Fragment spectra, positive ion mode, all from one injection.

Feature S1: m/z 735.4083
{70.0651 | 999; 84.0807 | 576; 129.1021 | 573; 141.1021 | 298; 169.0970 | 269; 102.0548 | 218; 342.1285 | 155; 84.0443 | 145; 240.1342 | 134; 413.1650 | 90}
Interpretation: Low-mass fragments fit 169.0970 C8H13N2O2+, 141.1021 C7H13N2O+, 129.1021 C6H13N2O+, 102.0548 C4H8NO2+, 84.0807 C5H10N+, 84.0443 C4H6NO+, 70.0651 C4H8N+. Commonly read as 84.0807 (lysine or pipecolate immonium), 70.0651 (proline immonium), though other structures fit. Elutes at 3.3 min.

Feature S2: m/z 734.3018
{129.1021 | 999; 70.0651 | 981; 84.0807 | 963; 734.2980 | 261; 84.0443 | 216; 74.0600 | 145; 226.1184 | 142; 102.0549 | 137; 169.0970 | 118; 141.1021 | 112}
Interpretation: Likely formula C29H47N7O13S ([M+H]+, ion C29H48N7O13S+). Elutes at 3.3 min.
Assigned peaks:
- 734.2980 C29H48N7O13S+ (precursor)
- 226.1184 C10H16N3O3+
- 169.0970 C8H13N2O2+
- 141.1021 C7H13N2O+
- 129.1021 C6H13N2O+
- 102.0549 C4H8NO2+
- 84.0807 C5H10N+
- 84.0443 C4H6NO+
- 74.0600 C3H8NO+
- 70.0651 C4H8N+
Structure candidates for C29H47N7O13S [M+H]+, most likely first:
- CSCCC(NC(=O)C(CC(=O)O)NC(=O)C1CCCN1C(=O)C(CCC(=O)O)NC(=O)C(CCCCN)NC(=O)C(N)CC(=O)O)C(=O)O (in silico): 10%
- CSCCC(NC(=O)C(CC(=O)O)NC(=O)C1CCCN1C(=O)C(CCC(=O)O)NC(=O)C(CC(=O)O)NC(=O)C(N)CCCCN)C(=O)O (in silico): 4%
- something else: 86%

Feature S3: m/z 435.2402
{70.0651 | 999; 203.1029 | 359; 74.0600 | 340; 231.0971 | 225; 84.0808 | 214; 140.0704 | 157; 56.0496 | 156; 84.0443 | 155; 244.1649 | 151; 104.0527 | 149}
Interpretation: Low-mass fragments fit 140.0704 C7H10NO2+, 84.0808 C5H10N+, 84.0443 C4H6NO+, 74.0600 C3H8NO+, 70.0651 C4H8N+, 56.0496 C3H6N+. Commonly read as 84.0808 (lysine or pipecolate immonium), 84.0443 (glutamate or glutamine fragment), 70.0651 (proline immonium), though other structures fit. Elutes at 3.3 min.

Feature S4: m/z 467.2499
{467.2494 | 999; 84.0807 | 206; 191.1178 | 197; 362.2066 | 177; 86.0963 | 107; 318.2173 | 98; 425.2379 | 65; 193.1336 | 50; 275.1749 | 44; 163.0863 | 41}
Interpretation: Ion formula probably C22H35N4O7+. Elutes at 3.4 min.
Assigned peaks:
- 467.2494 C22H35N4O7+ (precursor)
- 425.2379 C20H33N4O6+ (C2H2O lost)
- 362.2066 C19H28N3O4+ (C3H7NO3 lost)
- 318.2173 C18H28N3O2+ (C4H7NO5 lost)
- 275.1749 C16H23N2O2+ (C6H12N2O5 lost)
- 193.1336 C11H17N2O+
- 191.1178 C11H15N2O+
- 163.0863 C9H11N2O+
- 86.0963 C5H12N+
- 84.0807 C5H10N+
Structure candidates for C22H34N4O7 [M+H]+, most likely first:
- CC(=O)NC(CCCCN=c1ccn(CCCCC(NC(C)=O)C(=O)O)c(C)c1O)C(=O)O: 11%
- something else: 89%

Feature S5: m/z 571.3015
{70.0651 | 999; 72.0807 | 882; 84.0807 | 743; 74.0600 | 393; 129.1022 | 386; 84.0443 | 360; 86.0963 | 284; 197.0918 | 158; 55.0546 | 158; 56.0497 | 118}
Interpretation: Low-mass fragments fit 129.1022 C6H13N2O+, 86.0963 C5H12N+, 84.0807 C5H10N+, 84.0443 C4H6NO+, 74.0600 C3H8NO+, 72.0807 C4H10N+, 70.0651 C4H8N+, 56.0497 C3H6N+, 55.0546 C4H7+. Commonly read as 86.0963 (leucine or isoleucine immonium), 84.0807 (lysine or pipecolate immonium), 84.0443 (glutamate or glutamine fragment), though other structures fit. Ranked ion formulas (unconfirmed): C31H43N2O8+ (score 0.37, explains 93%). Elutes at 3.4 min.

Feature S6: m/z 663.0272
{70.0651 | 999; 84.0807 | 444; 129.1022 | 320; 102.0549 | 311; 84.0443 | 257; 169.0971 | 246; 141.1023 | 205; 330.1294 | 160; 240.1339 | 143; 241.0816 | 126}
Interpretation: Low-mass fragments fit 169.0971 C8H13N2O2+, 141.1023 C7H13N2O+, 129.1022 C6H13N2O+, 102.0549 C4H8NO2+, 84.0807 C5H10N+, 84.0443 C4H6NO+, 70.0651 C4H8N+. Commonly read as 84.0807 (lysine or pipecolate immonium), 84.0443 (glutamate or glutamine fragment), 70.0651 (proline immonium), though other structures fit. Elutes at 3.4 min.

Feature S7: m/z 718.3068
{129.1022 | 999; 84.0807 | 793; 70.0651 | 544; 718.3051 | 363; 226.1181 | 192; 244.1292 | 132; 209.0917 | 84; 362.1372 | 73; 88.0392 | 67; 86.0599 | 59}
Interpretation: Ion formula probably C29H48N7O12S+. Elutes at 3.4 min.
Assigned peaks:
- 718.3051 C29H48N7O12S+ (precursor)
- 244.1292 C10H18N3O4+
- 226.1181 C10H16N3O3+
- 209.0917 C10H13N2O3+
- 129.1022 C6H13N2O+
- 88.0392 C3H6NO2+
- 86.0599 C4H8NO+
- 84.0807 C5H10N+
- 70.0651 C4H8N+

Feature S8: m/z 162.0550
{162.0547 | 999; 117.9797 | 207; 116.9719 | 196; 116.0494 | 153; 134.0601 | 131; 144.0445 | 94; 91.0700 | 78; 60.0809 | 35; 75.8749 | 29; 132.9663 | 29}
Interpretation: Likely formula C9H7NO2 ([M+H]+, ion C9H8NO2+). Elutes at 3.4 min.

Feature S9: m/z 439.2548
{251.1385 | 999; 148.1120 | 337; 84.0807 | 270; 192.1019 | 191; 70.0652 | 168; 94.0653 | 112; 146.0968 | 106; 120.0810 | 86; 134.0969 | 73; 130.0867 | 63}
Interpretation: Ion formula probably C21H35N4O6+. Another ion of the same compound would help confirm this. Elutes at 3.4 min.
Assigned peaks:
- 251.1385 C13H19N2O3+ (C8H16N2O3 lost)
- 192.1019 C11H14NO2+
- 148.1120 C10H14N+
- 146.0968 C10H12N+
- 134.0969 C9H12N+
- 130.0867 C6H12NO2+
- 120.0810 C8H10N+
- 94.0653 C6H8N+
- 84.0807 C5H10N+
- 70.0652 C4H8N+

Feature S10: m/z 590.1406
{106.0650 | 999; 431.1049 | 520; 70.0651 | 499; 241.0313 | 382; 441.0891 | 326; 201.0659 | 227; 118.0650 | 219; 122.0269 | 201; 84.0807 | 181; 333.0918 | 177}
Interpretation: Likely formula C22H31N5O8S3 ([M+H]+, ion C22H32N5O8S3+). Elutes at 3.5 min.
Assigned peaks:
- 441.0891 C17H21N4O6S2+ (C5H11NO2S lost)
- 431.1049 C16H23N4O6S2+ (C6H9NO2S lost)
- 122.0269 C3H8NO2S+
- 118.0650 C8H8N+
- 106.0650 C7H8N+
- 84.0807 C5H10N+
- 70.0651 C4H8N+
Structure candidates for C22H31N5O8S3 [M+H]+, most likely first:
- CC1(C)SC(C(NC(=O)C(N)c2ccccc2)C(=O)NC(CSSCC(N)C(=O)O)C(=O)O)NC1C(=O)O (in silico): 23%
- something else: 77%

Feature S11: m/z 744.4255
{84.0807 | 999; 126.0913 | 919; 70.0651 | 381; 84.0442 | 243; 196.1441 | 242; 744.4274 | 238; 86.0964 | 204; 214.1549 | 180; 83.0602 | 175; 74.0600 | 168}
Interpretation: Ion formula probably C32H58N9O11+. Elutes at 3.5 min.
Assigned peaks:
- 744.4274 C32H58N9O11+ (precursor)
- 214.1549 C10H20N3O2+
- 196.1441 C10H18N3O+
- 126.0913 C7H12NO+
- 86.0964 C5H12N+
- 84.0807 C5H10N+
- 84.0442 C4H6NO+
- 83.0602 C4H7N2+
- 74.0600 C3H8NO+
- 70.0651 C4H8N+

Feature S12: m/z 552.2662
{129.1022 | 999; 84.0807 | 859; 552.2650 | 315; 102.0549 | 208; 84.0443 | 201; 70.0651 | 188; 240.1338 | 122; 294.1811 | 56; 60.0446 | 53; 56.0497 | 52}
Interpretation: Ranked ion formulas (unconfirmed): C25H38N5O9+ (score 0.52, explains 93%). If right, neutral C25H37N5O9, [M+H]+. If C25H38N5O9+: peaks explained: 294.1811 C15H24N3O3+, 240.1338 C11H18N3O3+, 129.1022 C6H13N2O+, 102.0549 C4H8NO2+, 84.0807 C5H10N+, 84.0443 C4H6NO+, 70.0651 C4H8N+, 60.0446 C2H6NO+, 56.0497 C3H6N+. Elutes at 3.5 min.

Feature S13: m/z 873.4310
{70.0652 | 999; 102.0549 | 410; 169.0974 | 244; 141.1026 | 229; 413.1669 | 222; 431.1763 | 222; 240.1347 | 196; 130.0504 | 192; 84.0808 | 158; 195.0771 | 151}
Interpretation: Low-mass fragments fit 169.0974 C8H13N2O2+, 141.1026 C7H13N2O+, 130.0504 C5H8NO3+, 102.0549 C4H8NO2+, 84.0808 C5H10N+, 70.0652 C4H8N+. Commonly read as 84.0808 (lysine or pipecolate immonium), 70.0652 (proline immonium), though other structures fit. Elutes at 3.5 min.

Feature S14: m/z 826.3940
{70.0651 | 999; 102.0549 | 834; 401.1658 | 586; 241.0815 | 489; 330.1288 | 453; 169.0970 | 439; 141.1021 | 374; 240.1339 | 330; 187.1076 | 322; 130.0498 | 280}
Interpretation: Likely formula C35H55N9O14 ([M+H]+, ion C35H56N9O14+). Elutes at 3.6 min.
Assigned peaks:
- 241.0815 C10H13N2O5+
- 240.1339 C11H18N3O3+
- 187.1076 C8H15N2O3+
- 169.0970 C8H13N2O2+
- 141.1021 C7H13N2O+
- 130.0498 C5H8NO3+
- 102.0549 C4H8NO2+
- 70.0651 C4H8N+
Structure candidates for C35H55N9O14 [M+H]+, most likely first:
- CC(=O)NC(CO)C(=O)NC(CCC(=O)O)C(=O)NC(C)C(=O)NC(C)C(=O)N1CCCC1C(=O)NC(C)C(=O)NC(C)C(=O)N1CCCC1C(=O)NC(C)C(=O)O (in silico): 21%
- something else: 79%

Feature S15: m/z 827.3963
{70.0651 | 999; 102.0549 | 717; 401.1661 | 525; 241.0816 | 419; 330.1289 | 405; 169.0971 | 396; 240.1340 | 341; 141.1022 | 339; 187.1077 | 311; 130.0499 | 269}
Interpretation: Likely formula C35H55N9O14 ([M+H]+, ion C35H56N9O14+). The selected precursor is its M+1 isotope peak. Elutes at 3.6 min.

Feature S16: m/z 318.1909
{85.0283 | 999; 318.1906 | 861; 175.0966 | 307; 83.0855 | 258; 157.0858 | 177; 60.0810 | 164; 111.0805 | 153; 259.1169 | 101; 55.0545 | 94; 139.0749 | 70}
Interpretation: A weak lead: CAR 8:1;O2, C15H27NO6, [M+H]+. Elutes at 3.6 min.
Assigned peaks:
- 318.1906 C15H28NO6+ (precursor)
- 259.1169 C12H19O6+ (C3H9N lost)
- 175.0966 C8H15O4+ (C7H13NO2 lost)
- 157.0858 C8H13O3+ (C7H15NO3 lost)
- 139.0749 C8H11O2+ (C7H17NO4 lost)
- 111.0805 C7H11O+
- 85.0283 C4H5O2+
- 83.0855 C6H11+
- 60.0810 C3H10N+
- 55.0545 C4H7+

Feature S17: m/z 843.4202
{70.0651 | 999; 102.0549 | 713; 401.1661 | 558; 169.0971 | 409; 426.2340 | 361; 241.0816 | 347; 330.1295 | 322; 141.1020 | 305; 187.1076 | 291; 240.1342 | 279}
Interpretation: Ion formula probably C35H59N10O14+. Another ion of the same compound would help confirm this. Elutes at 3.6 min.
Assigned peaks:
- 241.0816 C10H13N2O5+
- 240.1342 C11H18N3O3+
- 187.1076 C8H15N2O3+
- 169.0971 C8H13N2O2+
- 141.1020 C7H13N2O+
- 102.0549 C4H8NO2+
- 70.0651 C4H8N+

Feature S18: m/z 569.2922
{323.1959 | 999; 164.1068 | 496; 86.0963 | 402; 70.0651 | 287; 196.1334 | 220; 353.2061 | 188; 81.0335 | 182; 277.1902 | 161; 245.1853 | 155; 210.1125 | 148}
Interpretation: Low-mass fragments fit 164.1068 C10H14NO+, 86.0963 C5H12N+, 81.0335 C5H5O+, 70.0651 C4H8N+. Commonly read as 86.0963 (leucine or isoleucine immonium), 70.0651 (proline immonium), though other structures fit. Elutes at 3.6 min.

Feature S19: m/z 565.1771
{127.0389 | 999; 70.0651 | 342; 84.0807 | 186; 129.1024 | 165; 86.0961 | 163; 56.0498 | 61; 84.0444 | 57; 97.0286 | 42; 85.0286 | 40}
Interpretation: Low-mass fragments fit 129.1024 C6H13N2O+, 127.0389 C6H7O3+, 86.0961 C5H12N+, 84.0807 C5H10N+, 84.0444 C4H6NO+, 70.0651 C4H8N+, 56.0498 C3H6N+. Commonly read as 86.0961 (leucine or isoleucine immonium), 84.0807 (lysine or pipecolate immonium), 70.0651 (proline immonium), though other structures fit. Elutes at 3.6 min.

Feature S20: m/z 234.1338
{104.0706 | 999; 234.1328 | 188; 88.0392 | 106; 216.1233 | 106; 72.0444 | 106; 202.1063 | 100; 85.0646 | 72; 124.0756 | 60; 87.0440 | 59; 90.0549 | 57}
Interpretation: [M+H]+ of C10H19NO5; best candidate, uncertain: Methyl pantothenate, COC(=O)CCNC(=O)C(O)C(C)(C)CO. Elutes at 3.6 min.
Assigned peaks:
- 234.1328 C10H20NO5+ (precursor)
- 216.1233 C10H18NO4+ (H2O lost)
- 202.1063 C9H16NO4+ (CH4O lost)
- 124.0756 C7H10NO+ (C3H10O4 lost)
- 104.0706 C4H10NO2+ (C6H10O3 lost)
- 90.0549 C3H8NO2+ (C7H12O3 lost)
- 88.0392 C3H6NO2+ (C7H14O3 lost)
- 87.0440 C4H7O2+ (C6H13NO3 lost)
- 85.0646 C5H9O+ (C5H11NO4 lost)
- 72.0444 C3H6NO+ (C7H14O4 lost)
Structure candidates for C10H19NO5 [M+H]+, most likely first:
- Methyl pantothenate, COC(=O)CCNC(=O)C(O)C(C)(C)CO: 65%
- something else: 35%

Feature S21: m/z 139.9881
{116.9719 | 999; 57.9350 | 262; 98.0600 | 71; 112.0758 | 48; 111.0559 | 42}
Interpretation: Likely inorganic or metal-containing ion. This scan alone may not settle the call. Elutes at 3.6 min.

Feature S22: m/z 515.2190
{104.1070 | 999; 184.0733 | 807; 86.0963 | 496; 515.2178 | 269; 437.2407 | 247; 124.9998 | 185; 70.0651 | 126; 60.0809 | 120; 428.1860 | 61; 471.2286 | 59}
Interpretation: Low-mass fragments fit 104.1070 C5H14NO+, 86.0963 C5H12N+, 70.0651 C4H8N+, 60.0809 C3H10N+. Commonly read as 104.1070 (choline), though other structures fit. Elutes at 3.7 min.

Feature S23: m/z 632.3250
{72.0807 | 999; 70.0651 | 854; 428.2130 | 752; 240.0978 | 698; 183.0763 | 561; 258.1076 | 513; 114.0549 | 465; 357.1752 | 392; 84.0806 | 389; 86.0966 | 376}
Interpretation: Low-mass fragments fit 114.0549 C5H8NO2+, 86.0966 C5H12N+, 84.0806 C5H10N+, 72.0807 C4H10N+, 70.0651 C4H8N+. Commonly read as 86.0966 (leucine or isoleucine immonium), 84.0806 (lysine or pipecolate immonium), 70.0651 (proline immonium), though other structures fit. Elutes at 3.7 min.

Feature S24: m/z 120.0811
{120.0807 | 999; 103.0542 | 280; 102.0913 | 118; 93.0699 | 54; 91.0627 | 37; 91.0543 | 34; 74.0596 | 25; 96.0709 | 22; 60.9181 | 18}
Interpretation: Composition C8H10N+; not identified further. This scan alone may not settle the call. Elutes at 3.7 min.
Assigned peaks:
- 120.0807 C8H10N+ (precursor)
- 103.0542 C8H7+ (NH3 lost)
- 93.0699 C7H9+ (HCN lost)
- 91.0543 C7H7+ (CH3N lost)

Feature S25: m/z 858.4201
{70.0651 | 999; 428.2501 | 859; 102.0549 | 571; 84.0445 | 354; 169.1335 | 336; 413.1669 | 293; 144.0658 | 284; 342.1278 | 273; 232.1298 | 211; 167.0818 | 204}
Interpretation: Likely formula C36H59N9O15 ([M+H]+, ion C36H60N9O15+). Elutes at 3.7 min.
Assigned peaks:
- 169.1335 C9H17N2O+
- 167.0818 C8H11N2O2+
- 144.0658 C6H10NO3+
- 102.0549 C4H8NO2+
- 84.0445 C4H6NO+
- 70.0651 C4H8N+

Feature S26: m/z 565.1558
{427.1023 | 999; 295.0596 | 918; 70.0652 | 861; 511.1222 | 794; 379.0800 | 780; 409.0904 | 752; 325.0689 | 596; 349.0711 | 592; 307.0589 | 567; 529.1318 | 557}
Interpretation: Low-mass fragments fit 70.0652 C4H8N+. Commonly read as 70.0652 (proline immonium), though other structures fit. Ranked ion formulas (unconfirmed): C27H25N4O10+ (score 0.10, explains 91%). Elutes at 3.8 min.

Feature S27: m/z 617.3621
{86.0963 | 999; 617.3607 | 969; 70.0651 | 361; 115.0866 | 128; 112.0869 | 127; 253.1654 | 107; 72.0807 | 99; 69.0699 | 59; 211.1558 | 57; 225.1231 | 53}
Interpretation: Likely formula C26H48N8O9 ([M+H]+, ion C26H49N8O9+). Elutes at 3.8 min.
Assigned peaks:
- 617.3607 C26H49N8O9+ (precursor)
- 253.1654 C12H21N4O2+
- 225.1231 C11H17N2O3+
- 211.1558 C10H19N4O+
- 115.0866 C5H11N2O+
- 112.0869 C5H10N3+
- 86.0963 C5H12N+
- 72.0807 C4H10N+
- 70.0651 C4H8N+
- 69.0699 C5H9+

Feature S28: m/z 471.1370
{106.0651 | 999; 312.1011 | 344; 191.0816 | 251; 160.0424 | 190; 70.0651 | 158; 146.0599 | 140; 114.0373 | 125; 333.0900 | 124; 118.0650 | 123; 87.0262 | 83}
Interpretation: Likely formula C19H26N4O6S2 ([M+H]+, ion C19H27N4O6S2+). Elutes at 3.8 min.
Assigned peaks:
- 312.1011 C13H18N3O4S+ (C6H9NO2S lost)
- 191.0816 C10H11N2O2+
- 160.0424 C6H10NO2S+
- 146.0599 C9H8NO+
- 118.0650 C8H8N+
- 114.0373 C5H8NS+
- 106.0651 C7H8N+
- 87.0262 C4H7S+
- 70.0651 C4H8N+
Structure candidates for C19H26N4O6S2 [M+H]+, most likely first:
- CC1(C)SC(C(NC(=O)C(N)c2ccccc2)C(=O)NC(CS)C(=O)O)NC1C(=O)O (in silico): 19%
- something else: 81%

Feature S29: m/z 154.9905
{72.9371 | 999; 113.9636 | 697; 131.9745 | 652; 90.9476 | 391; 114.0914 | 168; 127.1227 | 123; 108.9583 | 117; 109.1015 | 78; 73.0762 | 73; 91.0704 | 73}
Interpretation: Likely inorganic or metal-containing ion. Elutes at 3.8 min.

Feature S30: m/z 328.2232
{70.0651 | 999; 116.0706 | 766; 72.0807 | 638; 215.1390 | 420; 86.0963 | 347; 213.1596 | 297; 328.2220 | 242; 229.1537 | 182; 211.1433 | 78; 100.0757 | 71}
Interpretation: [M+H]+ of C16H29N3O4; a weak lead is Leu-Val-Pro, CC(C)CC(N)C(=O)NC(C(=O)N1CCCC1C(=O)O)C(C)C or something close to it. Class: Carboxylic acids and derivatives. Elutes at 3.8 min.
Assigned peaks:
- 328.2220 C16H30N3O4+ (precursor)
- 229.1537 C11H21N2O3+ (C5H9NO lost)
- 215.1390 C10H19N2O3+ (C6H11NO lost)
- 213.1596 C11H21N2O2+ (C5H9NO2 lost)
- 211.1433 C11H19N2O2+ (C5H11NO2 lost)
- 116.0706 C5H10NO2+
- 100.0757 C5H10NO+
- 86.0963 C5H12N+
- 72.0807 C4H10N+
- 70.0651 C4H8N+
Structure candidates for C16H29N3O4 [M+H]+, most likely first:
- Ile-Val-Pro, CCC(C)C(N)C(=O)NC(C(=O)N1CCCC1C(=O)O)C(C)C: 14%
- Leu-Val-Pro, CC(C)CC(N)C(=O)NC(C(=O)N1CCCC1C(=O)O)C(C)C: 6%
- Val-Ile-Pro, CCC(C)C(NC(=O)C(N)C(C)C)C(=O)N1CCCC1C(=O)O: 6%
- something else: 74%

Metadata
Sample origin: Mus musculus
Instrument: Q Exactive
Sample: extract: 70% methanol; material: ileum
Dataset: BAAT knockout mouse metabolome
Keywords: Mouse, bile acid, BAAT
